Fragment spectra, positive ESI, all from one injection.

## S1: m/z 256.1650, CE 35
239.1480:421
211.1432:135 C11H19N2O2+ loss of CH3NO
195.1219:47
177.1115:61
151.0959:56
139.0860:71 C7H11N2O+ loss of C5H11NO2
133.0853:579
129.1017:114 C6H13N2O+ loss of C6H9NO2
126.0544:155 C6H8NO2+ loss of C6H14N2O
98.0595:515 C5H8NO+ loss of C7H14N2O2
89.0592:999
72.0803:109 C4H10N+ loss of C8H12N2O3
70.0647:194 C4H8N+ loss of C8H14N2O3
68.0491:50 C4H6N+ loss of C8H16N2O3
Result: Ion formula probably C12H22N3O3+. Class: Carboxylic acids and derivatives. Confidence 0.74. The spectrum may be mixed. Elutes at 158 s.

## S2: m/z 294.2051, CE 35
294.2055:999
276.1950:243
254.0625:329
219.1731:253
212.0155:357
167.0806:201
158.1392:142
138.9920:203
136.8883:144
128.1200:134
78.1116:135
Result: Composition C17H28NO3+; not identified further. This scan alone may not settle the call. Elutes at 161 s.

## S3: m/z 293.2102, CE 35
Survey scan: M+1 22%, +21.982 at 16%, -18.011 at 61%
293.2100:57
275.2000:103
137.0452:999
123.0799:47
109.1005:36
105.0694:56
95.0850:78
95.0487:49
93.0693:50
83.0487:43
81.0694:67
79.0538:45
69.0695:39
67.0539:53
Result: Composition C18H29O3+; not identified further. Much of the strong signal is not assigned to this ion. Elutes at 157 s.

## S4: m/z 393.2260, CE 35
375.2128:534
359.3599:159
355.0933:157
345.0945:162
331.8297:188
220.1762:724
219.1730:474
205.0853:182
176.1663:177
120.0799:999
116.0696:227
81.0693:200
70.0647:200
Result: No annotation. The spectrum may be mixed. Elutes at 157 s.

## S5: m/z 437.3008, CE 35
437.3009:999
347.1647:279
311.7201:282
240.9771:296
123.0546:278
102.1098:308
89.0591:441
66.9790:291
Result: Ion formula probably C24H41N2O5+. This scan alone may not settle the call. The spectrum may be mixed. Elutes at 164 s.

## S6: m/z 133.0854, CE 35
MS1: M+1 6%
131.0741:94
109.0137:92
105.9911:106
89.9292:92
89.0593:999 C4H9O2+ loss of C2H4O
80.8806:98
Result: Likely formula C6H12O3 ([M+H]+, ion C6H13O3+). Confidence 0.74. Elutes at 159 s.
Structure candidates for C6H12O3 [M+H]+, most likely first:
Paraldehyde, CC1OC(C)OC(C)O1 (44%)
not listed (56%)

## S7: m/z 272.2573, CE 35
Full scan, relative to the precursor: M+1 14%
272.2572:999 precursor
254.2466:59 C16H32NO+ loss of H2O
226.2150:29 C14H28NO+ loss of C2H6O
186.2206:39 C12H28N+ loss of C4H6O2
169.0957:29
129.1454:19
104.0699:144 C4H10NO2+ loss of C12H24
100.0753:26 C5H10NO+ loss of C11H24O
87.0435:30 C4H7O2+ loss of C12H27N
72.8803:22
71.0851:40 C5H11+
70.0648:21 C4H8N+
58.0647:209 C3H8N+
57.0695:110 C4H9+
Result: Likely 2-(Dodecyldimethylammonio)acetate, CCCCCCCCCCCC[N+](C)(C)CC(=O)[O-] or a close isomer (C16H33NO2, [M+H]+). Class: Carboxylic acids and derivatives. Confidence 0.79. Elutes at 159 s.
Structure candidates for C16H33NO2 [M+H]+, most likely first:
2-(Dodecyldimethylammonio)acetate, CCCCCCCCCCCC[N+](C)(C)CC(=O)[O-] (79%)
not listed (21%)

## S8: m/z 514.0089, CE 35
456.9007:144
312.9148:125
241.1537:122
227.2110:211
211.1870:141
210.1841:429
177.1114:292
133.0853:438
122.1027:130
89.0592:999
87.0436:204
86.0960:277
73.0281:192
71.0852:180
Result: Unknown. The spectrum may be mixed. Elutes at 155 s.

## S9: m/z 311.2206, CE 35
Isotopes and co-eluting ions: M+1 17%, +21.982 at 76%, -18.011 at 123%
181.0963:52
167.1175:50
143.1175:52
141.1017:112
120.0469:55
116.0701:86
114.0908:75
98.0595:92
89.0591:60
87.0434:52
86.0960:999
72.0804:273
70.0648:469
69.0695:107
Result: Unassigned. Elutes at 157 s.

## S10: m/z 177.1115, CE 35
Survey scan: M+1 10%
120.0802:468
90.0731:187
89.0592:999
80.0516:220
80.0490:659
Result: Possibly a dimer of the ion at 89.0592. Elutes at 160 s.

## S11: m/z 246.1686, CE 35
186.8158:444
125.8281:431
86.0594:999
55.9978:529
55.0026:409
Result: Composition C12H24NO4+; not identified further. This scan alone may not settle the call. Elutes at 159 s.

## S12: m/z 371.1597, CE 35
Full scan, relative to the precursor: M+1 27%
190.0857:46 C11H12NO2+ loss of C9H11NO3
182.0805:528 C9H12NO3+ loss of C11H11NO2
165.0540:401 C9H9O3+
162.0907:297 C10H12NO+
147.0435:80 C9H7O2+
136.0751:584 C8H10NO+
123.0435:135 C7H7O2+
120.0802:999 C8H10N+
119.0486:72 C8H7O+
91.0538:67 C7H7+
89.0593:60
86.0959:43 C5H12N+
72.0804:45 C4H10N+
70.0647:48 C4H8N+
Result: [M+H]+ of C20H22N2O5; a weak lead is CC(=O)NC(Cc1ccccc1)C(=O)NC(Cc1ccc(O)cc1)C(=O)O or something close to it. Class: Carboxylic acids and derivatives. Confidence 0.67. Elutes at 156 s.
Structure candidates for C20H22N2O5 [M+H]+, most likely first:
CC(=O)NC(Cc1ccccc1)C(=O)NC(Cc1ccc(O)cc1)C(=O)O (67%)
not listed (33%)

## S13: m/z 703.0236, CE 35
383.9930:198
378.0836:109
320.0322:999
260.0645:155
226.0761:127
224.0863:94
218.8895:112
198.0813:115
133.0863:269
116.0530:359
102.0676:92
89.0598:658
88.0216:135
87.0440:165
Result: Not annotated. The spectrum may be mixed. Elutes at 155 s.

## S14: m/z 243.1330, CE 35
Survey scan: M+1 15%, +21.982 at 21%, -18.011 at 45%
226.1435:59
200.1295:51
198.1841:60
170.1174:61 C9H16NO2+ loss of C2H3NO2
156.0650:57 C7H10NO3+ loss of C4H9NO
129.0733:105
128.1065:74 C7H14NO+ loss of C4H5NO3
128.0701:999 C6H10NO2+ loss of C5H9NO2
107.0851:54 C8H11+ loss of C3H8N2O4
97.1008:89 C7H13+ loss of C4H6N2O4
86.0960:161 C5H12N+ loss of C6H7NO4
72.0804:306 C4H10N+ loss of C7H9NO4
70.0649:65 C4H8N+ loss of C7H11NO4
55.0540:78 C4H7+ loss of C7H12N2O4
Result: Likely formula C11H18N2O4 ([M+H]+, ion C11H19N2O4+). Class: Carboxylic acids and derivatives. Confidence 0.84. Elutes at 158 s.

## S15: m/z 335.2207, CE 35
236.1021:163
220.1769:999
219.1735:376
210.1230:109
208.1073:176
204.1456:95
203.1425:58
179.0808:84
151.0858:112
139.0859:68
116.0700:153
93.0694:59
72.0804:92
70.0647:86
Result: Likely formula C20H30O4 ([M+H]+, ion C20H31O4+). Much of the strong signal is not assigned to this ion. The spectrum may be mixed. Elutes at 156 s.

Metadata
Organism or sample type: Homo sapiens
Mass spectrometer: Obitrap ID-X Tribrid
Study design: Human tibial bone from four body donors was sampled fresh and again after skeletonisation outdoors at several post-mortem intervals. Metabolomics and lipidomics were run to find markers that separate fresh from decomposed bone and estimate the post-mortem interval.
Method: HILIC, positive ESI, metabolomics
Decomposition stage: Fresh
Time: 2-10 days (fresh, pre-placement)
Material: tibial bone
Clinical group: deceased body donor
Dataset: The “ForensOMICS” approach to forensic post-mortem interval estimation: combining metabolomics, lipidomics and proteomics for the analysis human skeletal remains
